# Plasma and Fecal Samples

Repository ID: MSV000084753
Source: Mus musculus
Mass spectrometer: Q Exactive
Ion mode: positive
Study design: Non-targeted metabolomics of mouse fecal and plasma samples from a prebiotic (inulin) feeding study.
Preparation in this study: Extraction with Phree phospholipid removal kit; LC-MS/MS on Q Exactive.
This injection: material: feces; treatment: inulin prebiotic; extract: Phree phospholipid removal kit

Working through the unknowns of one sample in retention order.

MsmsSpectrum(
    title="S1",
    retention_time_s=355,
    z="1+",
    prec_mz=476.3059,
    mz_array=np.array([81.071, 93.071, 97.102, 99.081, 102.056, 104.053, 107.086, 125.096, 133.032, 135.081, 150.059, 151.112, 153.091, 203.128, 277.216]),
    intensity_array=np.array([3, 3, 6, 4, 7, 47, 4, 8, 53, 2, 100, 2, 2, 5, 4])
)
By mass alone: 125.096 C8H13O+, 102.056 C4H8NO2+, 97.102 C7H13+. Candidate ion formulas, none certain: C24H46NO6S+ (score 0.27, explains 100%). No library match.

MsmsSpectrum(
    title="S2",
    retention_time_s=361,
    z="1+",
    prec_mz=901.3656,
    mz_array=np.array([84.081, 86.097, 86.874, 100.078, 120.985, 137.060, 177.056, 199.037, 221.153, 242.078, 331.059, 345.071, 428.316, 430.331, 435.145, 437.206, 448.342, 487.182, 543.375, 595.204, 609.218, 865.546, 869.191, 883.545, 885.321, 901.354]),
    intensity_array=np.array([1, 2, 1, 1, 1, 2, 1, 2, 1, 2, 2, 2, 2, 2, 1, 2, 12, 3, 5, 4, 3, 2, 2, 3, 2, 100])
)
By mass alone: 86.097 C5H12N+, 84.081 C5H10N+. Formula: undetermined. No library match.

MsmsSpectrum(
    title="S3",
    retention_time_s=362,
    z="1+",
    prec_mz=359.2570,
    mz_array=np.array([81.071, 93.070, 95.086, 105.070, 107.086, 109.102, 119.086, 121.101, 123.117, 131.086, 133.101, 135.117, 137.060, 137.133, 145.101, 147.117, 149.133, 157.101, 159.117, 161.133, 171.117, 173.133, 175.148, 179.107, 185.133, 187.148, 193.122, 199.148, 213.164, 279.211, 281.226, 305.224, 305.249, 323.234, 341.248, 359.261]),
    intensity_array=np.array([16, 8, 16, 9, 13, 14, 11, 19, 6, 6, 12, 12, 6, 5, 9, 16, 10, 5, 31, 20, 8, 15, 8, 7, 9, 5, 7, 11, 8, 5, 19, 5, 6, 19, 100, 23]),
    label=["C6H9+", "C7H9+", "C7H11+", "C8H9+", "C8H11+", "C8H13+", "C9H11+", "C9H13+", "C9H15+", "C10H11+", "C10H13+", "C10H15+", "C8H9O2+", "C10H17+", "C11H13+", "C11H15+", "C11H17+", "C12H13+", "C12H15+", "C12H17+", "C13H15+", "C13H17+", "C13H19+", "C11H15O2+", "C14H17+", "C14H19+", "C12H17O2+", "C15H19+", "C16H21+", "C21H27+ (loss of C2H8O3)", "C21H29+ (loss of C2H6O3)", "", "C20H33O2+ (loss of C3H2O)", "", "C23H33O2+ (loss of H2O)", "precursor"]
)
Ion formula C23H35O3+; adduct and structure open. This scan alone may not settle the call.

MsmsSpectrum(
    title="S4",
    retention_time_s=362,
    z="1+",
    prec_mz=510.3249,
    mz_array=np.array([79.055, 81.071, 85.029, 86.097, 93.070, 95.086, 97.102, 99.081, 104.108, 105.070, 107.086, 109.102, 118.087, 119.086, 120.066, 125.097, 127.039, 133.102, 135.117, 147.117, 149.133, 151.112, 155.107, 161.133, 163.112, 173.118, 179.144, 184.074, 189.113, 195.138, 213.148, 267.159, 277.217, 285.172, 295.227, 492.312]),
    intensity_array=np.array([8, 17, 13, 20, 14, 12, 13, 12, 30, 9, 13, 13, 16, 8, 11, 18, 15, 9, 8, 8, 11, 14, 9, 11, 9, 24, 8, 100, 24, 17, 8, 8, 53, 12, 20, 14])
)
Candidate ion formulas, none certain: C28H48NO5S+ (score 0.84, explains 96%). The first would be C28H47NO5S as [M+H]+. If C28H48NO5S+: fragment formulas: 295.227 C18H31O3+, 285.172 C15H25O5+, 277.217 C18H29O2+, 267.159 C15H23O4+, 213.148 C12H21O3+, 195.138 C12H19O2+, 189.113 C9H17O4+, 179.144 C12H19O+, 173.118 C9H17O3+, 163.112 C11H15O+, 161.133 C12H17+, 155.107 C9H15O2+, 151.112 C10H15O+, 149.133 C11H17+, 147.117 C11H15+, 135.117 C10H15+, 133.102 C10H13+, 127.039 C6H7O3+, 125.097 C8H13O+, 120.066 C4H10NO3+, 119.086 C9H11+, 118.087 C5H12NO2+, 109.102 C8H13+, 107.086 C8H11+, 105.070 C8H9+, 104.108 C5H14NO+, 99.081 C6H11O+, 97.102 C7H13+, 95.086 C7H11+, 93.070 C7H9+, 86.097 C5H12N+, 85.029 C4H5O2+, 81.071 C6H9+, 79.055 C6H7+. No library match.

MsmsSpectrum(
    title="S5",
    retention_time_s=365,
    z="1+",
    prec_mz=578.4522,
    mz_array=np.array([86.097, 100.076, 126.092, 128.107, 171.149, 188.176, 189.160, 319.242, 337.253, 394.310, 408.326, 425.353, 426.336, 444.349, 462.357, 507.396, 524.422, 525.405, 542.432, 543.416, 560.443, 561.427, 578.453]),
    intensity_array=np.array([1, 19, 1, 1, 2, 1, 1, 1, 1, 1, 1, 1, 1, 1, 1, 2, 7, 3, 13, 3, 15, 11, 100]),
    label=["", "C5H10NO+", "", "", "C9H19N2O+", "C9H22N3O+", "", "", "", "", "", "", "", "C28H46NO3+", "C28H48NO4+", "C33H51N2O2+ (loss of H9NO3)", "C33H54N3O2+ (loss of 3 H2O)", "C33H53N2O3+ (loss of 2 H2O + NH3)", "C33H56N3O3+ (loss of 2 H2O)", "C33H55N2O4+ (loss of H2O + NH3)", "C33H58N3O4+ (loss of H2O)", "C33H57N2O5+ (loss of NH3)", "precursor"]
)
[M+H]+ of C33H59N3O5; probably N-acetyl-spermidine-CA, CC(=O)NCCCCNCCCNC(=O)CCC(C)C1CCC2C3C(O)CC4CC(O)CCC4(C)C3CC(O)C12C or a near isomer. Likely class: Steroids and steroid derivatives.
Candidates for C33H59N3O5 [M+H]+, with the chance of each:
CC(=O)NCCCCNCCCNC(=O)CCC(C)C1CCC2C3C(O)C(O)C4CC(O)CCC4(C)C3CCC12C 25%
N-acetyl-spermidine-CA, CC(=O)NCCCCNCCCNC(=O)CCC(C)C1CCC2C3C(O)CC4CC(O)CCC4(C)C3CC(O)C12C 17%
CC(=O)NCCCNCCCCNC(=O)CCC(C)C1CCC2C3C(O)CC4CC(O)CCC4(C)C3CC(O)C12C (in silico) 10%
something else 48%

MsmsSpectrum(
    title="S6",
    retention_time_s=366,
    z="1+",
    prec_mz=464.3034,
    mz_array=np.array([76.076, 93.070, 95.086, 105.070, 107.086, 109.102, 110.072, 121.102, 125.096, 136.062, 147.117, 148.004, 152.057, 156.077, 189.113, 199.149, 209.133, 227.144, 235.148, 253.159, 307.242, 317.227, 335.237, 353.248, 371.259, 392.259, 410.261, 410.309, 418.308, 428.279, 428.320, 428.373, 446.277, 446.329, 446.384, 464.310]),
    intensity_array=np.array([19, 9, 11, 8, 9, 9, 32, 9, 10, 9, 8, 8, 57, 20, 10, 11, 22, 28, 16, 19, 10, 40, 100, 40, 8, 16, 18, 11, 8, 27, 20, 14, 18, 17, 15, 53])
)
By mass alone: 156.077 C6H10N3O2+, 147.117 C11H15+, 121.102 C9H13+, 109.102 C8H13+, 107.086 C8H11+, 105.070 C8H9+, 95.086 C7H11+, 93.070 C7H9+, 76.076 C3H10NO+. Formula: undetermined. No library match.

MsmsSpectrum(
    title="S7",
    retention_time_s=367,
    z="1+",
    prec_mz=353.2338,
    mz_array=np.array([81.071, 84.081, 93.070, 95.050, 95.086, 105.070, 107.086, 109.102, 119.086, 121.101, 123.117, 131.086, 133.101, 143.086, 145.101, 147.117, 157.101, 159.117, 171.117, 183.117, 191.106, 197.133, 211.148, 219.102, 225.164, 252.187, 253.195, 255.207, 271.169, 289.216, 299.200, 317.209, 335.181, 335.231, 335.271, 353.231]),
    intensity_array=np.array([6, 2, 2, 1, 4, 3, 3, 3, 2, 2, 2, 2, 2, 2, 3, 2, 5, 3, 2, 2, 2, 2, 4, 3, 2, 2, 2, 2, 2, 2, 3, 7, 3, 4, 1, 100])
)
By mass alone: 159.117 C12H15+, 147.117 C11H15+, 145.101 C11H13+, 143.086 C11H11+, 133.101 C10H13+, 131.086 C10H11+, 123.117 C9H15+, 121.101 C9H13+, 119.086 C9H11+, 109.102 C8H13+, 107.086 C8H11+, 105.070 C8H9+, 95.086 C7H11+, 95.050 C6H7O+, 93.070 C7H9+, 84.081 C5H10N+, 81.071 C6H9+. Often a marker: 84.081 (lysine or pipecolate immonium); isomers are possible. Formula: undetermined. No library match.

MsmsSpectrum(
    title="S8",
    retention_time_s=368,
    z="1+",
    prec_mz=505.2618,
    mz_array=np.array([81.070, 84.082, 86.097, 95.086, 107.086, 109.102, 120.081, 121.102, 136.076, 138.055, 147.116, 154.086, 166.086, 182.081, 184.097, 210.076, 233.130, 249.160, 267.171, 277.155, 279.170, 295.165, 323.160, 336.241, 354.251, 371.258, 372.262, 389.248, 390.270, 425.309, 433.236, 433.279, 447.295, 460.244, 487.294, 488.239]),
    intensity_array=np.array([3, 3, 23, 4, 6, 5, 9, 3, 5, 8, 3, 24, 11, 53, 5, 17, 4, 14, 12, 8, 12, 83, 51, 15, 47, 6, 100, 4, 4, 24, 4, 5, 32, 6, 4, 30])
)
By mass alone: 120.081 C8H10N+, 109.102 C8H13+, 107.086 C8H11+, 86.097 C5H12N+. Often a marker: 86.097 (leucine or isoleucine immonium); isomers are possible. Formula: undetermined. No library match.

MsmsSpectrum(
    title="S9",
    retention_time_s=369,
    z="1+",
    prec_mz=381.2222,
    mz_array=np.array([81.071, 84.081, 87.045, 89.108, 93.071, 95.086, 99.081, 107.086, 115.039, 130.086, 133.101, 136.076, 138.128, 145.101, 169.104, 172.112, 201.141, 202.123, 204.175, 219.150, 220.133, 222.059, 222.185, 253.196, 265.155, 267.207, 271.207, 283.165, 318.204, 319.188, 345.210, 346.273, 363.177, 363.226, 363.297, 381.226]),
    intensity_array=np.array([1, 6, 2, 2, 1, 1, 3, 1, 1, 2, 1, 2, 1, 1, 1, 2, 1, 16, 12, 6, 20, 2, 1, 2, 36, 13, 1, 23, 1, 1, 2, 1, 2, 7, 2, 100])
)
By mass alone: 172.112 C12H14N+, 136.076 C8H10NO+, 130.086 C6H12NO2+, 99.081 C6H11O+, 89.108 C4H13N2+, 87.045 C4H7O2+, 84.081 C5H10N+. Often a marker: 84.081 (lysine or pipecolate immonium); isomers are possible. Formula: undetermined. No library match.

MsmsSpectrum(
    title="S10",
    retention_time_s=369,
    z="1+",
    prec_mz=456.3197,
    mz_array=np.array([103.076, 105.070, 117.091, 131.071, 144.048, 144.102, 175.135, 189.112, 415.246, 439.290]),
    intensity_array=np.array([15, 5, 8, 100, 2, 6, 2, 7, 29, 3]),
    label=["C5H11O2+", "C8H9+", "C6H13O2+", "C6H11O3+", "", "", "", "C9H17O4+", "", ""]
)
Tentative composition C21H46NO9+. This scan alone may not settle the call.
Candidates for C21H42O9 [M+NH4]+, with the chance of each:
CC(O)COC(C)COC(C)COC(C)COC(C)COC(C)COC(C)C(=O)O (in silico) 12%
CC(O)COC(C)COC(C)COC(C)COC(C)COC(C)COCCC(=O)O 3%
something else 85%

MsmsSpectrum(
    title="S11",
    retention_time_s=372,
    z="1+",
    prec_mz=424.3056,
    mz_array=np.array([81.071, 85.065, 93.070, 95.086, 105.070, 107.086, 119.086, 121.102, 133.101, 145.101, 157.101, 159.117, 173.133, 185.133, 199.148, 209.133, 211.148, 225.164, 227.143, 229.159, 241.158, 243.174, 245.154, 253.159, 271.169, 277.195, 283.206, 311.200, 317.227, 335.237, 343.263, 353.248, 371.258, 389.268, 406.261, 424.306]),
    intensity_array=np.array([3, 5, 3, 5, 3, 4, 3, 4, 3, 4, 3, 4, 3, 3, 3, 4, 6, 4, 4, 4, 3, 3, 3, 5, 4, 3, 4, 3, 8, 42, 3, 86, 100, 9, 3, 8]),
    label=["", "C5H9O+", "", "C7H11+", "", "", "", "", "", "", "", "C12H15+", "", "", "", "", "C16H19+", "", "C16H19O+", "C16H21O+", "", "", "", "", "", "", "", "", "", "C24H31O+ (loss of H11NO4)", "", "C24H33O2+ (loss of H9NO3)", "C24H35O3+ (loss of 2 H2O + NH3)", "C24H37O4+ (loss of H2O + NH3)", "", "precursor"]
)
[M+NH4]+ of C24H38O5; probably 3-Dehydrocholic acid, CC(CCC(=O)O)C1CCC2C3C(O)CC4CC(=O)CCC4(C)C3CC(O)C12C or a near isomer.
Candidates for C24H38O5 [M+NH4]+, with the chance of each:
3-Dehydrocholic acid, CC(CCC(=O)O)C1CCC2C3C(O)CC4CC(=O)CCC4(C)C3CC(O)C12C 19%
something else 81%

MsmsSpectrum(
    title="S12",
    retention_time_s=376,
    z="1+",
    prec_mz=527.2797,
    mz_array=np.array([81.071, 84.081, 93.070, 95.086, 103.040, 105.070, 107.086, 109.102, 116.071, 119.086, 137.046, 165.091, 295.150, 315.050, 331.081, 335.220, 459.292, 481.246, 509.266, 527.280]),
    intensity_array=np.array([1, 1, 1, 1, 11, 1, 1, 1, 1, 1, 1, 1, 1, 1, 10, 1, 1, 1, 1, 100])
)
By mass alone: 116.071 C5H10NO2+, 109.102 C8H13+, 107.086 C8H11+, 105.070 C8H9+, 103.040 C4H7O3+, 95.086 C7H11+, 93.070 C7H9+, 84.081 C5H10N+, 81.071 C6H9+. Formula: undetermined. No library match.

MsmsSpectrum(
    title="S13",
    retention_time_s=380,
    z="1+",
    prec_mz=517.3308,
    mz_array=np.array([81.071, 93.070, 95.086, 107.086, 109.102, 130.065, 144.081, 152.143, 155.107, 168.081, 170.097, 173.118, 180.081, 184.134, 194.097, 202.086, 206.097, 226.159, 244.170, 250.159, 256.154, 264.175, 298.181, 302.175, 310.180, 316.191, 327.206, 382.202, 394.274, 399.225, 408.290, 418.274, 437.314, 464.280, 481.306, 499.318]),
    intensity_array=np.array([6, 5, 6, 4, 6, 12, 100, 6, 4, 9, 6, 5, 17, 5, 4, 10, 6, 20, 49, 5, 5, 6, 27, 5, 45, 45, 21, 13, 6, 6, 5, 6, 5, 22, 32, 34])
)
By mass alone: 170.097 C12H12N+, 152.143 C10H18N+, 144.081 C10H10N+, 130.065 C9H8N+, 109.102 C8H13+, 95.086 C7H11+, 93.070 C7H9+, 81.071 C6H9+. Formula: undetermined. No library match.

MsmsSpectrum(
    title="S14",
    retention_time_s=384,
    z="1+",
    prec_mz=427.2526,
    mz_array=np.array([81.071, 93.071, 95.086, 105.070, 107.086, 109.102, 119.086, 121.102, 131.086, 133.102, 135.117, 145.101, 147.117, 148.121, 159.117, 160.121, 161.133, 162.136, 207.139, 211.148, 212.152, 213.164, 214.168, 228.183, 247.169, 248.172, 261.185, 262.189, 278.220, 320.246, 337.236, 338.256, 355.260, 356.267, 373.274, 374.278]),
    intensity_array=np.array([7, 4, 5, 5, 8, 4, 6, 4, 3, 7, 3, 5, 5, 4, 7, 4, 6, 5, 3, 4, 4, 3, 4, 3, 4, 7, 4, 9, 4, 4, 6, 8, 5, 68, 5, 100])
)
By mass alone: 161.133 C12H17+, 159.117 C12H15+, 147.117 C11H15+, 145.101 C11H13+, 133.102 C10H13+, 119.086 C9H11+, 107.086 C8H11+, 95.086 C7H11+, 81.071 C6H9+. Formula: undetermined. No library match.

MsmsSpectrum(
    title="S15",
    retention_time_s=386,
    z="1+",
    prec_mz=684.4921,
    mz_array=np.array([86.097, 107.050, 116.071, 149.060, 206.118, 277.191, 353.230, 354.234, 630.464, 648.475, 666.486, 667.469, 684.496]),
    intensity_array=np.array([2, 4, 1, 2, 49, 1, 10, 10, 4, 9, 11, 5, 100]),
    label=["", "C7H7O+", "", "", "C12H16NO2+", "", "C18H31N3O4+•", "C27H30+•", "C40H60N3O3+ (loss of 3 H2O)", "C40H62N3O4+ (loss of 2 H2O)", "C40H64N3O5+ (loss of H2O)", "C40H63N2O6+ (loss of NH3)", "precursor"]
)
Ion C40H66N3O6+, likely [M+H]+ of C40H65N3O6; structure open.
Candidates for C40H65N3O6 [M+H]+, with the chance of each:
CC(CCC(=O)NCCCCNCCCNC(=O)CCc1ccc(O)cc1)C1CCC2C3C(O)CC4CC(O)CCC4(C)C3CC(O)C12C (in silico) 13%
CC(CCC(=O)NCCCCNCCCNC(=O)CCc1ccc(O)cc1)C1CCC2C3C(O)C(O)C4CC(O)CCC4(C)C3CCC12C (in silico) 4%
CC(CCC(=O)NCCCNCCCCNC(=O)CCc1ccc(O)cc1)C1CCC2C3C(O)CC4CC(O)CCC4(C)C3CC(O)C12C (in silico) 3%
something else 80%
